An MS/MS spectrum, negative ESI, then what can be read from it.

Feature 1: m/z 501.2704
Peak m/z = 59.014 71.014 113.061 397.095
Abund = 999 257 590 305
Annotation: Ion formula probably C25H41O10-. This ion alone may not settle the call. Estimated probability 0.60. The spectrum may be mixed. Retention 576 s. CE 30.
Peak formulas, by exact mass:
- 113.061 C6H9O2-
- 71.014 C3H3O2-
- 59.014 C2H3O2-

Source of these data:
Organism: Caenorhabditis elegans
Acquired on: Thermo Orbitrap ID-X Tribrid
Preparation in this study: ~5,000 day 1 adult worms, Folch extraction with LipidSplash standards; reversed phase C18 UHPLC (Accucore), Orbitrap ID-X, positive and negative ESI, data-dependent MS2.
Run details: genotype: osm-8(dr170) mutant; time: day 1 adult; method: negative mode lipidomics, C18; medium: NGM plates with OP50, 51 mM NaCl; material: whole worms (day 1 adults)
Data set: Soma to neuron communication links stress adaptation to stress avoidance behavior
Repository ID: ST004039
